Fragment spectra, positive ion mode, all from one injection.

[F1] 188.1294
97.0993 : 14
100.0749 : 7
109.1017 : 6 (C8H13+ loss of CH5NO3)
114.9747 : 5
125.0972 : 17 (C8H13O+ loss of CH5NO2)
126.1003 : 9
135.0257 : 6
135.0855 : 5
135.9454 : 7
136.0866 : 11
141.9576 : 8
142.1241 : 47
153.0904 : 12
156.0457 : 8
170.0893 : 6
170.1175 : 100 (C9H16NO2+ loss of H2O)
171.0964 : 6
171.1202 : 14
What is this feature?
Likely formula C9H17NO3 ([M+H]+, ion C9H18NO3+). A better scan would help confirm this. Retention 127 s.
Chance of each structure for C9H17NO3 [M+H]+: 0.16 8-amino-7-oxononanoic acid, CC(N)C(=O)CCCCCC(=O)O; 0.84 not listed

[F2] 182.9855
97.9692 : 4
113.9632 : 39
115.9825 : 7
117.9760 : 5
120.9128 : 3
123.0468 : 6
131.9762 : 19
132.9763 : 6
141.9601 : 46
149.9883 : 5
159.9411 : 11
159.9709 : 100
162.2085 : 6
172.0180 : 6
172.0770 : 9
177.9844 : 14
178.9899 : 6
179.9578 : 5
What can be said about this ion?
Reads as inorganic or metal-containing ion. Retention 126 s.

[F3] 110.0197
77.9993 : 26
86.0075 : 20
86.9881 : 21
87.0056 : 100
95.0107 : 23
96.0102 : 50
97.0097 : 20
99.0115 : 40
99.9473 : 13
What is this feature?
Reads as magnesium adduct ion (MgC2H7O2Na+). A better scan would help confirm this. Retention 132 s.

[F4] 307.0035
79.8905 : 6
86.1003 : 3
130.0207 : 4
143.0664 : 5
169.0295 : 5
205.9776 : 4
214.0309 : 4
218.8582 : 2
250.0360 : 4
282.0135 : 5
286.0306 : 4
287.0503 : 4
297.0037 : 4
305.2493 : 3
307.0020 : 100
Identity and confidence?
Composition C10H9ClN4NaO2S+; not identified further. Another ion of the same compound would help confirm this. Retention 143 s.

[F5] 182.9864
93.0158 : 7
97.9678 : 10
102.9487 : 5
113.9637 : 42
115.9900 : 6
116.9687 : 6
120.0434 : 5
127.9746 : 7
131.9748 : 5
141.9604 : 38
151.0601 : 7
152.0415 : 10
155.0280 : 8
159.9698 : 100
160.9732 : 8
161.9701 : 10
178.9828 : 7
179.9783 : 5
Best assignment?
Reads as inorganic or metal-containing ion. Retention 122 s.

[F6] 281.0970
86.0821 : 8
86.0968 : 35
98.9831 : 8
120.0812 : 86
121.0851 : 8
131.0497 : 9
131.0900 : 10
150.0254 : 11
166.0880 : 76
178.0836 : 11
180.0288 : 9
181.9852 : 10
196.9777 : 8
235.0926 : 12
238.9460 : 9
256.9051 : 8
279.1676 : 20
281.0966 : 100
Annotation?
Tentative composition C13H17N2O3S+. A better scan would help confirm this. Retention 125 s.

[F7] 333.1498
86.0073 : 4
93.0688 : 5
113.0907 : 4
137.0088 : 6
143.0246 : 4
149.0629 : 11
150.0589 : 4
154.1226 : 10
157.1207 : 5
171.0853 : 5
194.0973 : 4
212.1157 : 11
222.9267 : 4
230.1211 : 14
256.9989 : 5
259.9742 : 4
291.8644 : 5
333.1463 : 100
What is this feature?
Not annotated. Retention 157 s.

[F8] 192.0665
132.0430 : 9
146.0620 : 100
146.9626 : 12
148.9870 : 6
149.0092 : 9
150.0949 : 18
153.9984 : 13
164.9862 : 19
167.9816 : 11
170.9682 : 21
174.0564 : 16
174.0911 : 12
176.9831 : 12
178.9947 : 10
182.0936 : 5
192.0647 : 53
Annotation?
Likely formula C10H9NO3 ([M+H]+, ion C10H10NO3+). Retention 120 s.

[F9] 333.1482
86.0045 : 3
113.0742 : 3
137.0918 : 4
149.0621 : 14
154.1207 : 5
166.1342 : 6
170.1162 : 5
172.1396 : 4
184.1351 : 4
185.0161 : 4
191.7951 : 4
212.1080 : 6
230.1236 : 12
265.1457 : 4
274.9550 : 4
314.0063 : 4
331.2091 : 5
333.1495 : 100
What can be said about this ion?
Fragments with one fitting formula: 166.1342 C9H16N3+. Retention 156 s.

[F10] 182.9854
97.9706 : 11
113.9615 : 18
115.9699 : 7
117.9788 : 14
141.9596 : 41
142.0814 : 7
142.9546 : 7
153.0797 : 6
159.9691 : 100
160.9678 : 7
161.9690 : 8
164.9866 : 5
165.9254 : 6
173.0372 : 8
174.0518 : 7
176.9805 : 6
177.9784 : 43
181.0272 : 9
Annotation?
Reads as inorganic or metal-containing ion. Retention 131 s.

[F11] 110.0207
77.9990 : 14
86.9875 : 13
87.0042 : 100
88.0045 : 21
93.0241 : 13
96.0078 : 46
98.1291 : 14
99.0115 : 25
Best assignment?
Reads as magnesium adduct ion (MgC2H4N3O+). A better scan would help confirm this. Retention 129 s.

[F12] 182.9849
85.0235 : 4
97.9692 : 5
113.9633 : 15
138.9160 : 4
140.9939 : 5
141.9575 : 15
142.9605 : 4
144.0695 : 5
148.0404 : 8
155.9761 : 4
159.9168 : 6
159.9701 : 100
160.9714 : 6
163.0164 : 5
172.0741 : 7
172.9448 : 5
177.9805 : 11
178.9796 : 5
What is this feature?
Reads as inorganic or metal-containing ion. Retention 148 s.

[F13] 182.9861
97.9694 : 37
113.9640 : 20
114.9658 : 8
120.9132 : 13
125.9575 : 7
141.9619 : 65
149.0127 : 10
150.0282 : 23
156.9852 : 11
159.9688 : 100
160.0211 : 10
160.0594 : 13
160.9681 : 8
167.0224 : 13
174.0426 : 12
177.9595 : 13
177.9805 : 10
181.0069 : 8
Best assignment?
Reads as inorganic or metal-containing ion. Retention 134 s.

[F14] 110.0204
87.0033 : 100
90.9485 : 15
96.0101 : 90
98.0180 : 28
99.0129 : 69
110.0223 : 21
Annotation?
Reads as magnesium adduct ion (MgC2H4N3O+). A better scan would help confirm this. Retention 124 s.

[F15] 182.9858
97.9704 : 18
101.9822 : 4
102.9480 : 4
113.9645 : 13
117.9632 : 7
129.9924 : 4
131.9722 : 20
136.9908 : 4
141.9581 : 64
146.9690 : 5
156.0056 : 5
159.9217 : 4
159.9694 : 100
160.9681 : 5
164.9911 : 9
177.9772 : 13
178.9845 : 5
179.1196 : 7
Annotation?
Reads as inorganic or metal-containing ion. Retention 123 s.

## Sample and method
Species: Mus musculus
Instrument: maXis
Sample: material: fetal intestine; treatment: saline control
Dataset: CalTech murine model autism study
